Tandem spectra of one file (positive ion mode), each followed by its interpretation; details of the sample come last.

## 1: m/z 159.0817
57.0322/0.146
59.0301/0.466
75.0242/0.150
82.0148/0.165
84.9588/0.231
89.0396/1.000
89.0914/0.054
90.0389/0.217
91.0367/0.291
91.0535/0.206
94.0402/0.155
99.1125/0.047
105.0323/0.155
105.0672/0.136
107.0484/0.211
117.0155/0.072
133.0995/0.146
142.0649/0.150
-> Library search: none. Formula: undetermined. Fragments with one fitting formula: 57.0322 C3H5O+. tR 1415 s.

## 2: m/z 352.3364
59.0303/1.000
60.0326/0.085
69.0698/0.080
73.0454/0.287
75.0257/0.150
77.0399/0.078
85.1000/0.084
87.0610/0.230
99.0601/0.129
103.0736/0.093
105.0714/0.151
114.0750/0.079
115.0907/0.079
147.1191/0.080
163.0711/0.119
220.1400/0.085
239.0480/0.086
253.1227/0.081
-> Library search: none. Formula: undetermined. Fragments with one fitting formula: 85.1000 C6H13+, 69.0698 C5H9+. tR 1417 s.

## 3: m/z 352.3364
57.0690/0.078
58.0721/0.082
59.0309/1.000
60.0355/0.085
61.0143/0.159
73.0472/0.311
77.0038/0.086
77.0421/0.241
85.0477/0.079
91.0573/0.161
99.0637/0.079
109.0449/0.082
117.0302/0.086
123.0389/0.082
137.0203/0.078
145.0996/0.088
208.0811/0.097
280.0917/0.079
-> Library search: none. Formula: undetermined. Fragments with one fitting formula: 145.0996 C11H13+, 57.0690 C4H9+. tR 1417 s.

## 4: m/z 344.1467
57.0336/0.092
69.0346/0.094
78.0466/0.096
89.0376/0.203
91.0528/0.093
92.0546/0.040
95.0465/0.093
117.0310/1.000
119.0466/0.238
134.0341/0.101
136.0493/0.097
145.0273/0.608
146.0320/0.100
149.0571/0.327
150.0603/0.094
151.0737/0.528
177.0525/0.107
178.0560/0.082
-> Composition C19H22NO5+; not identified further. This scan alone may not settle the call. Some main peaks are unassigned, so the spectrum may be mixed. tR 1420 s.

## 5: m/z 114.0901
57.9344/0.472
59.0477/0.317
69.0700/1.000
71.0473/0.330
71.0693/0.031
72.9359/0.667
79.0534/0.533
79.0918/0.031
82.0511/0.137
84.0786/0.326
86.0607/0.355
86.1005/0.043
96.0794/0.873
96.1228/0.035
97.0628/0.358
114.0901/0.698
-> C6H12NO+; most likely C6H11NO as [M+H]+. No structure assigned. This scan alone may not settle the call. Confidence 0.81. tR 1420 s.
Annotated peaks: 114.0901 precursor; 96.0794 C6H10N+ (H2O lost); 79.0534 C6H7+ (H2O + NH3 lost); 69.0700 C5H9+ (CH3NO lost); 59.0477 C3H7O+ (C3H5N lost)

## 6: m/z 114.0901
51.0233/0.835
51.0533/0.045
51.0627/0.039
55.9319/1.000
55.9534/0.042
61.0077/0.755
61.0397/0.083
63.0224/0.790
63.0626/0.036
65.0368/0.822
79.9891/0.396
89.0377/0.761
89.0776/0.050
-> Ion formula probably C6H12NO+. Some main peaks are unassigned, so the spectrum may be mixed. tR 1421 s.

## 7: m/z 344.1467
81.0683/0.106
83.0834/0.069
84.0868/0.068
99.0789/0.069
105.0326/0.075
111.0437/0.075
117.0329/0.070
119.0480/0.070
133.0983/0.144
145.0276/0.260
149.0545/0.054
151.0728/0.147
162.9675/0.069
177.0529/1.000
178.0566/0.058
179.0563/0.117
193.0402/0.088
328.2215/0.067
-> Likely n-feruloyl-3-methoxytyramine, COc1cc(C=CC(=O)NCCc2ccc(O)c(OC)c2)ccc1O or a close isomer (C19H21NO5, [M+H]+). Likely class: Cinnamic acids and derivatives. Confidence 0.90. tR 1425 s.
Annotated peaks: 179.0563 C9H9NO3+•; 177.0529 C10H9O3+ (C9H13NO2 lost); 145.0276 C9H5O2+ (C10H17NO3 lost); 119.0480 C8H7O+; 117.0329 C8H5O+; 111.0437 C6H7O2+; 105.0326 C7H5O+; 99.0789 C6H11O+; 81.0683 C6H9+
Candidates for C19H21NO5 [M+H]+, with the chance of each: n-feruloyl-3-methoxytyramine, COc1cc(C=CC(=O)NCCc2ccc(O)c(OC)c2)ccc1O, p=32%; COc1ccc(C=CC(=O)NCCc2ccc(O)c(OC)c2)cc1O, p=22%; COc1cc(C=CC(=O)NCCc2ccc(O)c(CO)c2)ccc1O, p=11%; COc1cc(C=CC(=O)NCCc2ccc(O)cc2OC)ccc1O, p=10%; COc1ccc(C=CC(=O)NCCc2ccc(OC)c(O)c2)cc1O, p=9%; none of these, p=16%

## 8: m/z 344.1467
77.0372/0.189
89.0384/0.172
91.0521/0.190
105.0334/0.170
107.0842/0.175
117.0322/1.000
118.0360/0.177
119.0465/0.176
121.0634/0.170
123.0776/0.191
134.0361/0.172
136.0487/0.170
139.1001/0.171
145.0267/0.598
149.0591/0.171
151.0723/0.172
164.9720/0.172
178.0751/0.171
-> [M+H]+ of C19H21NO5; best candidate, uncertain: n-feruloyl-3-methoxytyramine, COc1cc(C=CC(=O)NCCc2ccc(O)c(OC)c2)ccc1O. Likely class: Cinnamic acids and derivatives. Confidence 0.56. tR 1425 s.
Annotated peaks: 178.0751 C14H10+•; 149.0591 C9H9O2+ (C10H13NO3 lost); 145.0267 C9H5O2+ (C10H17NO3 lost); 134.0361 C8H6O2+•; 121.0634 C8H9O+; 117.0322 C8H5O+; 107.0842 C8H11+; 105.0334 C7H5O+; 89.0384 C7H5+; 77.0372 C6H5+
Candidates for C19H21NO5 [M+H]+, with the chance of each: n-feruloyl-3-methoxytyramine, COc1cc(C=CC(=O)NCCc2ccc(O)c(OC)c2)ccc1O, p=56%; COc1ccc(C=CC(=O)NCCc2ccc(O)c(OC)c2)cc1O, p=12%; COc1cc(C=CC(=O)NCC(OC)c2ccc(O)cc2)ccc1O, p=5%; COc1cc(C=CC(=O)NCCc2ccc(O)c(CO)c2)ccc1O, p=5%; none of these, p=22%

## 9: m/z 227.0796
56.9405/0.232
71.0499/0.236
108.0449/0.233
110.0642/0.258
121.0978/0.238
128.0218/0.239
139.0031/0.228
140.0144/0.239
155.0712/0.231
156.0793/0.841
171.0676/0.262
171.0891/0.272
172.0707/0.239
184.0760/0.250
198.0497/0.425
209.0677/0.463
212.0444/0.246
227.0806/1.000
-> C13H11N2O2+; most likely C13H10N2O2 as [M+H]+. No structure assigned. tR 1426 s.

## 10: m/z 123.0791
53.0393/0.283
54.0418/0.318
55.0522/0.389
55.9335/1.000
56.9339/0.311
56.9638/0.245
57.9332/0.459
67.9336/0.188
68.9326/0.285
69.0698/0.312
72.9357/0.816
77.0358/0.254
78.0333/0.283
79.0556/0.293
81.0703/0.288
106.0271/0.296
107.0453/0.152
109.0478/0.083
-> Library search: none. Formula: undetermined. Fragments with one fitting formula: 81.0703 C6H9+, 78.0333 C5H4N+, 69.0698 C5H9+. tR 1427 s.

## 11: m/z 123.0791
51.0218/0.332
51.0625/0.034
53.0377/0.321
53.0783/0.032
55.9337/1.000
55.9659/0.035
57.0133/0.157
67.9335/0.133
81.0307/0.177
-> Ion formula probably C8H11O+. This scan alone may not settle the call. Some main peaks are unassigned, so the spectrum may be mixed. tR 1428 s.

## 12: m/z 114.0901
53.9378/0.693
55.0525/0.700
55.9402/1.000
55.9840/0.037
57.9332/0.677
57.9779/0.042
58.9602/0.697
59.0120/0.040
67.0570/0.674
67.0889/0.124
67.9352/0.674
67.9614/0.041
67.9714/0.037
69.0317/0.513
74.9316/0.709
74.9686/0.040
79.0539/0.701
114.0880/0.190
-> Composition C6H12NO+; not identified further. Some main peaks are unassigned, so the spectrum may be mixed. tR 1430 s.

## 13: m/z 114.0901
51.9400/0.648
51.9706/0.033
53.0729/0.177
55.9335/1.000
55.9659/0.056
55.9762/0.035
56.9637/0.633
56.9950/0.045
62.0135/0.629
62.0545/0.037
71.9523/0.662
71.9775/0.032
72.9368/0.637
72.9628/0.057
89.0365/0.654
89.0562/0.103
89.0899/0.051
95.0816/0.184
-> Composition C6H12NO+; not identified further. This scan alone may not settle the call. Some main peaks are unassigned, so the spectrum may be mixed. tR 1431 s.

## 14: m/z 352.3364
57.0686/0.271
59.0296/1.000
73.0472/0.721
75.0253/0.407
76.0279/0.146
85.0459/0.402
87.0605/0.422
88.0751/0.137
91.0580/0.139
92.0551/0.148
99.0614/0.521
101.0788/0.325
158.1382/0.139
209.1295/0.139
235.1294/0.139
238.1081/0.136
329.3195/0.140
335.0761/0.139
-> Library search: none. Formula: undetermined. Fragments with one fitting formula: 88.0751 C4H10NO+, 57.0686 C4H9+. tR 1431 s.

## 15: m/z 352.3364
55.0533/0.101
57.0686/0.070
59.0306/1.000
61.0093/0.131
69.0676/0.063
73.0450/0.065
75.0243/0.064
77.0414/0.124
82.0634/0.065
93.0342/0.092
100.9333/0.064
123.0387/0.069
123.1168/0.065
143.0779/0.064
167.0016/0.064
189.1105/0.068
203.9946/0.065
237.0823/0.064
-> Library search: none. Formula: undetermined. Fragments with one fitting formula: 123.1168 C9H15+, 57.0686 C4H9+, 55.0533 C4H7+. tR 1432 s.

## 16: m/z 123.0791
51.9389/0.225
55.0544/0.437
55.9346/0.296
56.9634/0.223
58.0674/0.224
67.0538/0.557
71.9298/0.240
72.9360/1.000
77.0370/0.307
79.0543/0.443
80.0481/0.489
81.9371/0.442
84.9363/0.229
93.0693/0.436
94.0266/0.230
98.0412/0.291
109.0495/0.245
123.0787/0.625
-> Ion formula probably C8H11O+. Some main peaks are unassigned, so the spectrum may be mixed. tR 1433 s.

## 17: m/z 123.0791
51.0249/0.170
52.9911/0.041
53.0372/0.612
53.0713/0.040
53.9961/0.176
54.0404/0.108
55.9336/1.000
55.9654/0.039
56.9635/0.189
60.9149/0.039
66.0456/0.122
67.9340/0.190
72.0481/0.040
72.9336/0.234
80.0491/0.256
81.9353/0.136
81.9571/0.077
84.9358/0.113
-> Composition C8H11O+; not identified further. This scan alone may not settle the call. Some main peaks are unassigned, so the spectrum may be mixed. tR 1434 s.

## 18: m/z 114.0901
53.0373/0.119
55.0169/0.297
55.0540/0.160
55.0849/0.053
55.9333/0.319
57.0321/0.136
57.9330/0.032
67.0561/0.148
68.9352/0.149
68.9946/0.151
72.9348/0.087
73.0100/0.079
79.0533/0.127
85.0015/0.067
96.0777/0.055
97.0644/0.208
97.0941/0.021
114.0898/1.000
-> Composition C6H12NO+; not identified further. tR 1437 s.

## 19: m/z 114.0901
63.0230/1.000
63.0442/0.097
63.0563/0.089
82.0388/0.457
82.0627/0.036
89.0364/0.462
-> Ion formula probably C6H12NO+. This scan alone may not settle the call. Some main peaks are unassigned, so the spectrum may be mixed. tR 1438 s.

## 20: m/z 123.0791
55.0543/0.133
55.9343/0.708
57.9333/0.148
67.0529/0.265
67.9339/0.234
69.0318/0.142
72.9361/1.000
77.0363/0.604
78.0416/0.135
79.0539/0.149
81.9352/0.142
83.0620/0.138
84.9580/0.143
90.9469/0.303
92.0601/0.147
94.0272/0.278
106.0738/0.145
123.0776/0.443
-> Ion formula probably C8H11O+. Some main peaks are unassigned, so the spectrum may be mixed. tR 1439 s.

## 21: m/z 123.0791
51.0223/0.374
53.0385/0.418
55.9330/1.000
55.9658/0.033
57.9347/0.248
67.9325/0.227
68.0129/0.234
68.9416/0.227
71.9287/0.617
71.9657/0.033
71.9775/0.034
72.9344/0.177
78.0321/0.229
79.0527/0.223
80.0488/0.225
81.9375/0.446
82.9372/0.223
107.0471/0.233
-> Ion formula probably C8H11O+. This scan alone may not settle the call. Some main peaks are unassigned, so the spectrum may be mixed. tR 1439 s.

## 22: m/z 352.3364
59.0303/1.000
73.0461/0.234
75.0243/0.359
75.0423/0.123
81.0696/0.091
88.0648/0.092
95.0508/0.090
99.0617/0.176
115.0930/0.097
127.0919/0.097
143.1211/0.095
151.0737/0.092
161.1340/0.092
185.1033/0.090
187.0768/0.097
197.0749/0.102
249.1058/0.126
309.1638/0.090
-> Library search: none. Formula: undetermined. Fragments with one fitting formula: 81.0696 C6H9+. tR 1443 s.

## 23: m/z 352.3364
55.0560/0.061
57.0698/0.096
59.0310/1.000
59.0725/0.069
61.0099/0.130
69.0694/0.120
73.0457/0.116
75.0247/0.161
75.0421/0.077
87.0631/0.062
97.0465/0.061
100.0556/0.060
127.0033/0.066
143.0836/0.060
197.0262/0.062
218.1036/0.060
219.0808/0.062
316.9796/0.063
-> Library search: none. Formula: undetermined. Fragments with one fitting formula: 143.0836 C11H11+, 69.0694 C5H9+, 57.0698 C4H9+. tR 1444 s.

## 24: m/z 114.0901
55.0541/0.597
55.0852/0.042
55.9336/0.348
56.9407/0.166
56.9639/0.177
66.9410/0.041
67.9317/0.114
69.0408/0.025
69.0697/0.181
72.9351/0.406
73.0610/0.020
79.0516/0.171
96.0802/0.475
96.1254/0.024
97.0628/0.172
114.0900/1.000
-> Composition C6H12NO+; not identified further. This scan alone may not settle the call. tR 1444 s.

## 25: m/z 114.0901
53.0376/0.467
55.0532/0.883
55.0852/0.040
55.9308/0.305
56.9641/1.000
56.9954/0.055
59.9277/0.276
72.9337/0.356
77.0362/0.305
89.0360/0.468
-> Composition C6H12NO+; not identified further. This scan alone may not settle the call. Some main peaks are unassigned, so the spectrum may be mixed. tR 1445 s.

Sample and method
Source: Brachypodium distachyon
Mass spectrometer: 6520 Quadrupole Time-of-Flight LC/MS
Sample: material: plant growth solution; strain: Bd21 and SBW25
Title: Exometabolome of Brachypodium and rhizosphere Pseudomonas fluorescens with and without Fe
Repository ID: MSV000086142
